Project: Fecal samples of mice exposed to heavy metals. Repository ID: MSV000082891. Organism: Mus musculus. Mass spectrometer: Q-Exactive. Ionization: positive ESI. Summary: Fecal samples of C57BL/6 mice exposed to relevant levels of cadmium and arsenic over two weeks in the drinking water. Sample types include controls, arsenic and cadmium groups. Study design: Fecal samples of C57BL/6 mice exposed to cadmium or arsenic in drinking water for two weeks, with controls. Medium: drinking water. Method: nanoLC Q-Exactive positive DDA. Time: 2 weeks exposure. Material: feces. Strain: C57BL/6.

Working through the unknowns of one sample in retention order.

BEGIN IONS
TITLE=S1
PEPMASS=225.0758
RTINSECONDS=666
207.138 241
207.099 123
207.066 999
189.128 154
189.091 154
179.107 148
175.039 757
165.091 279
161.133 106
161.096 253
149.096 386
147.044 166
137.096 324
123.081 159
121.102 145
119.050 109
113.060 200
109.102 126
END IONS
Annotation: Mass differences fit H2O to 207.066. Peaks explained: 207.066 C11H11O4+, 175.039 C10H7O3+, 137.096 C9H13O+. Tentatively Sinapic acid, COc1cc(C=CC(=O)O)cc(OC)c1O (C11H12O5, [M+H]+).
Candidates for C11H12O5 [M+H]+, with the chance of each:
- 64% Sinapic acid, COc1cc(C=CC(=O)O)cc(OC)c1O
- 4% 3-(3-hydroxy-2,4-dimethoxyphenyl)prop-2-enoic acid, COc1ccc(C=CC(=O)O)c(OC)c1O
- 4% 3-(3-hydroxy-4,5-dimethoxyphenyl)prop-2-enoic acid, COc1cc(C=CC(=O)O)cc(O)c1OC
- 28% other

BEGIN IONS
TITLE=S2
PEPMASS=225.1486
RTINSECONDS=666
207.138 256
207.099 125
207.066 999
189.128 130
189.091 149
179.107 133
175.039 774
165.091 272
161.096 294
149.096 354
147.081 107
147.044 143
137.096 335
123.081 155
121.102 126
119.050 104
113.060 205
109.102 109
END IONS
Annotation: Mass differences fit H2O to 207.138, 2 H2O to 189.128, C2H6O to 179.107. C13H21O3+; most likely C13H20O3 as [M+H]+. No structure assigned.

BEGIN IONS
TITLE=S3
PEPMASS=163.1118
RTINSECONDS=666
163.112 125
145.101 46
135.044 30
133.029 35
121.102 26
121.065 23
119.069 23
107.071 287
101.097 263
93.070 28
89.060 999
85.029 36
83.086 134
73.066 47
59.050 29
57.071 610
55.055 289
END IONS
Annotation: Peaks explained: 57.071 C4H9+, 55.055 C4H7+. Ion formula C11H15O+; adduct and structure open.

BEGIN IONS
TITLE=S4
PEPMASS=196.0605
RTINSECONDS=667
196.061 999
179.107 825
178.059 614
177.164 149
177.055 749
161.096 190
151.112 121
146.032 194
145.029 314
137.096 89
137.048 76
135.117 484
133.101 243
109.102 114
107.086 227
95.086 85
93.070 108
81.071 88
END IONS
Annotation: Best ion formula, uncertain: C9H10NO4+. This ion alone may not settle the call. Much of the strong signal is not assigned to this ion.

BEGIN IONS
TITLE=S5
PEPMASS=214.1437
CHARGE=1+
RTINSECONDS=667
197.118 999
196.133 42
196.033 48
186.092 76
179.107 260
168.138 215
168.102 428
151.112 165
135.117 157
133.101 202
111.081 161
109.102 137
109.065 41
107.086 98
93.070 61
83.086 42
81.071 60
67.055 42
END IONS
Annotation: Mass differences fit NH3 to 197.118, H2O + NH3 to 179.107, CH2O2 to 168.138, C2H6O to 168.102. Ion formula C11H20NO3+; adduct and structure open. A better scan would help confirm this.

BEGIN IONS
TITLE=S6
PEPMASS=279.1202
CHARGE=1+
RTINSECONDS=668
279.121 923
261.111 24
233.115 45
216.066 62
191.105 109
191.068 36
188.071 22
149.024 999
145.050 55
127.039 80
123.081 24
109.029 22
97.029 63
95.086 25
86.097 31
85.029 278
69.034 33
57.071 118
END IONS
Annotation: Best ion formula, uncertain: C13H20NaO5+. This ion alone may not settle the call.

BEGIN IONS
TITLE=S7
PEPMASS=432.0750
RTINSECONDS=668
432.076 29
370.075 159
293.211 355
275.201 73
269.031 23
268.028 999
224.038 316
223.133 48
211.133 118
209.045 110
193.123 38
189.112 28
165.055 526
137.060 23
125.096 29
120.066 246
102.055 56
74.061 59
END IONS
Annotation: Fragments with one fitting formula: 120.066 C4H10NO3+, 102.055 C4H8NO2+, 74.061 C3H8NO+. Formula: undetermined. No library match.

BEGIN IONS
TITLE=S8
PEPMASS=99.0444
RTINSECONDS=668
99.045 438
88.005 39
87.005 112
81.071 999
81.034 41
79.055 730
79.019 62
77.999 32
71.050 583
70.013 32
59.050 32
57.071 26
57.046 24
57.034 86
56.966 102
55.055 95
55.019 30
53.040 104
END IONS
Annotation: Mass differences fit CO to 71.050, CH2O2 to 53.040. Main product ions: 81.034 C5H5O+, 71.050 C4H7O+, 57.034 C3H5O+, 55.055 C4H7+, 53.040 C4H5+. Best ion formula, uncertain: C5H7O2+. Much of the strong signal is not assigned to this ion.

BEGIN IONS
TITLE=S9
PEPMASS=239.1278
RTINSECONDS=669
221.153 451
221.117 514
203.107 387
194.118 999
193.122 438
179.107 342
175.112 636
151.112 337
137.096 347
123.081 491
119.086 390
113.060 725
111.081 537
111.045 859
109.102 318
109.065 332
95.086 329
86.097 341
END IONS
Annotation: Mass differences fit H2O to 221.117, 2 H2O to 203.107, CH2O2 to 193.122, CH2O2 + H2O to 175.112. Fragments with one fitting formula: 123.081 C8H11O+, 119.086 C9H11+, 113.060 C6H9O2+, 111.081 C7H11O+, 111.045 C6H7O2+, 109.065 C7H9O+, 95.086 C7H11+, 86.097 C5H12N+. Possible markers: 86.097 (leucine or isoleucine immonium). Formula: undetermined. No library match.

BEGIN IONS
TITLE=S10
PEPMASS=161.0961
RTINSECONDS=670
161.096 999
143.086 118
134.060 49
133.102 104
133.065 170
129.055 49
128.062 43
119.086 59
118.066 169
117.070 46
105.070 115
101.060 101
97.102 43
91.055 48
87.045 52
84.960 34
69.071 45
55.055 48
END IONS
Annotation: Mass differences fit H2O to 143.086, CO to 133.102, C2H4 to 133.065, C2H2O to 119.086. Main product ions: 143.086 C11H11+, 133.065 C9H9O+. Best ion formula, uncertain: C11H13O+. Possibly formed in the source.

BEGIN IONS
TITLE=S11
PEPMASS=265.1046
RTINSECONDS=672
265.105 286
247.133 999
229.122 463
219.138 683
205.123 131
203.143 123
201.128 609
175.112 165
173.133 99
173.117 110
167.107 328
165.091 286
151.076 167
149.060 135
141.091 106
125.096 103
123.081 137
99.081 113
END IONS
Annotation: Best ion formula, uncertain: C12H18NaO5+. A better scan would help confirm this. Much of the strong signal is not assigned to this ion.

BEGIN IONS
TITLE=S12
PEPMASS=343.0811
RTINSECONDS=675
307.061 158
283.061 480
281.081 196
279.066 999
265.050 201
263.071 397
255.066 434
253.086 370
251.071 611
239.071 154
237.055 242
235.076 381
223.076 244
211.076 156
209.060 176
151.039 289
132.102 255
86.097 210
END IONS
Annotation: Mass differences fit 2 H2O to 307.061, C2H4O2 to 283.061, CH2O2 + H2O to 279.066. Fragments with one fitting formula: 86.097 C5H12N+. Possible markers: 86.097 (leucine or isoleucine immonium). Candidate ion formulas, none certain: C13H16ClN4O5+ 0.12. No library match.

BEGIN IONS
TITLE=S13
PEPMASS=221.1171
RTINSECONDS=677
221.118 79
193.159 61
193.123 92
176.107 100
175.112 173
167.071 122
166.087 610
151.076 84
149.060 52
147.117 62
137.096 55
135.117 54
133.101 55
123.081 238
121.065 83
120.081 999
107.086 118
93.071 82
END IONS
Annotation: Mass differences fit CH2O2 to 175.112. Fragments with one fitting formula: 147.117 C11H15+, 135.117 C10H15+, 133.101 C10H13+, 123.081 C8H11O+, 107.086 C8H11+, 93.071 C7H9+. Formula: undetermined. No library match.

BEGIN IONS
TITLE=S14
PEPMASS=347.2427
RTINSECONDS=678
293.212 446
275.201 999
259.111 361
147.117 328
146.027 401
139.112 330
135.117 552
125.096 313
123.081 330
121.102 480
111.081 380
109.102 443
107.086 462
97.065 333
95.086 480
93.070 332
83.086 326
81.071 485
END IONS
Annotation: Mass differences fit 3 H2O to 293.212. Peaks explained: 275.201 C18H27O2+, 135.117 C10H15+, 121.102 C9H13+, 81.071 C6H9+. A weak lead: FA 18:1;O4, C18H34O6, [M+H]+.

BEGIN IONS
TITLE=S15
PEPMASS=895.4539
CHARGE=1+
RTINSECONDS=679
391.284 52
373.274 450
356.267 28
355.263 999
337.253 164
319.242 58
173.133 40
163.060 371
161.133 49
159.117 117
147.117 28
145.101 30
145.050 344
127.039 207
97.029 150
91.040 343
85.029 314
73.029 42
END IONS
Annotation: Assigned ions: 373.274 C24H37O3+, 355.263 C24H35O2+. Best ion formula, uncertain: C42H71O20+.

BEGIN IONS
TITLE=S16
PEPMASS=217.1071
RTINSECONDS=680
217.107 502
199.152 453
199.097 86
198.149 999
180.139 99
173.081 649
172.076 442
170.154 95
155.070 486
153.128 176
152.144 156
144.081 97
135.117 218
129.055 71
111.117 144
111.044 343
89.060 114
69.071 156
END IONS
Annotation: Ion formula C10H17O5+; adduct and structure open. A better scan would help confirm this.

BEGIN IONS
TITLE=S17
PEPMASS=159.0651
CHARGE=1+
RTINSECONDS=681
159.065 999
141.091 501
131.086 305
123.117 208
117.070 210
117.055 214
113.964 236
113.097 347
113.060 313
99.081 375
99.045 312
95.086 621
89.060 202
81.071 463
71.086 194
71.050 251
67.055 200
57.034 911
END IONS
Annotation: Mass differences fit C2H2O to 117.055, CH2O2 to 113.060, C2H4O2 to 99.045. Peaks explained: 113.060 C6H9O2+, 99.045 C5H7O2+, 81.071 C6H9+, 57.034 C3H5O+. C7H11O4+; most likely C7H10O4 as [M+H]+. No structure assigned.

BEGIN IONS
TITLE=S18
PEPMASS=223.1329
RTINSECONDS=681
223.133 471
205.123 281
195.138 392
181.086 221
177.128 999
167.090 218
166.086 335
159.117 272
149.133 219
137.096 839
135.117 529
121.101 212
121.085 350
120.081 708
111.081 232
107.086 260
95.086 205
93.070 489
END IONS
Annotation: Mass differences fit H2O to 205.123, CO to 195.138, CH2O2 to 177.128, CH2O2 + H2O to 159.117. Fragments with one fitting formula: 159.117 C12H15+, 149.133 C11H17+, 135.117 C10H15+, 121.101 C9H13+, 111.081 C7H11O+, 107.086 C8H11+, 95.086 C7H11+, 93.070 C7H9+. Formula: undetermined. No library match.

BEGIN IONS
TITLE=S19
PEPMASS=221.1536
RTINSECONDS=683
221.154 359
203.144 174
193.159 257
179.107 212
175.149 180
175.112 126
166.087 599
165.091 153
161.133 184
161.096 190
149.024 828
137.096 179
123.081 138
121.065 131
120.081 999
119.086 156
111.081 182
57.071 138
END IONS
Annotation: Mass differences fit CO to 193.159, C3H6 to 179.107, CH2O2 to 175.149, C2H4O2 to 161.133. Fragments with one fitting formula: 161.133 C12H17+, 123.081 C8H11O+, 121.065 C8H9O+, 119.086 C9H11+, 111.081 C7H11O+, 57.071 C4H9+. Formula: undetermined. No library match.

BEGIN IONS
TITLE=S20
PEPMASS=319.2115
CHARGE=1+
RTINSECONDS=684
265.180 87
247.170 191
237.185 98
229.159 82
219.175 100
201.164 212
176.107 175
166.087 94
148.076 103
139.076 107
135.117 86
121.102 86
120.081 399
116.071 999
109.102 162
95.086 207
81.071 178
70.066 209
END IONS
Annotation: Fragments with one fitting formula: 120.081 C8H10N+, 116.071 C5H10NO2+, 109.102 C8H13+, 95.086 C7H11+, 81.071 C6H9+, 70.066 C4H8N+. Possible markers: 120.081 (phenylalanine immonium), 70.066 (proline immonium). Formula: undetermined. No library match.

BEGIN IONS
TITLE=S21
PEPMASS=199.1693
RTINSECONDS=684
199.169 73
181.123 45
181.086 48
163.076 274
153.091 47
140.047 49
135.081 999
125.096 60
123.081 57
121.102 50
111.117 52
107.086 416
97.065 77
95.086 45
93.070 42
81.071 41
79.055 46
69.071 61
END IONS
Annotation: Fragments: 107.086 C8H11+, 97.065 C6H9O+, 69.071 C5H9+. C12H23O2+; most likely C12H22O2 as [M+H]+. No structure assigned. Much of the strong signal is not assigned to this ion.

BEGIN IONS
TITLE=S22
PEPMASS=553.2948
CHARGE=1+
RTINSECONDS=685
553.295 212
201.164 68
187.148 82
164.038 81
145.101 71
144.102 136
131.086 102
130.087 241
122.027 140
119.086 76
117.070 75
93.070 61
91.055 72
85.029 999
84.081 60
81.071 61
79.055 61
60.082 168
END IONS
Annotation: Fragments with one fitting formula: 145.101 C11H13+, 131.086 C10H11+, 119.086 C9H11+, 117.070 C9H9+, 91.055 C7H7+, 85.029 C4H5O2+, 81.071 C6H9+, 60.082 C3H10N+. Possible markers: 85.029 (the acylcarnitine marker). Candidate ion formulas, none certain: C28H45N2O7S+ 0.41. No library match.

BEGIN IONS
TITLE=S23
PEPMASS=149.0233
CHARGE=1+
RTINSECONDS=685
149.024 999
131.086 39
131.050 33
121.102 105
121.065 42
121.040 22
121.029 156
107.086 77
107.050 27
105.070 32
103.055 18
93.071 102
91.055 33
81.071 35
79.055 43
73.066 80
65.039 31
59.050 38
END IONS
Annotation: Mass differences fit CO to 121.029. Ion formula C8H5O3+; adduct and structure open. A better scan would help confirm this.

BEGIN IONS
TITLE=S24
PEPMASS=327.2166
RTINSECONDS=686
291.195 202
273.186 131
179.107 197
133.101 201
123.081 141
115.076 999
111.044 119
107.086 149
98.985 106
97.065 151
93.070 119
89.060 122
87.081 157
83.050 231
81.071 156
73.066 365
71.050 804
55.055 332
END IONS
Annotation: Mass differences fit 2 H2O to 291.195, 3 H2O to 273.186. Best ion formula, uncertain: C18H31O5+.

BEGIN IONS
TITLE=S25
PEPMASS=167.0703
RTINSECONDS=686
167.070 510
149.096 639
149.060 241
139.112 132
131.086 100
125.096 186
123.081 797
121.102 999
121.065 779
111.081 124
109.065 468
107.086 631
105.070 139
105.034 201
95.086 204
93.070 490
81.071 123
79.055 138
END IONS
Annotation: Mass differences fit H2O to 149.060, CO2 to 123.081, CH2O2 to 121.065, C2H2O3 to 93.070. Fragments: 123.081 C8H11O+, 121.065 C8H9O+, 93.070 C7H9+. C9H11O3+; most likely C9H10O3 as [M+H]+. No structure assigned.
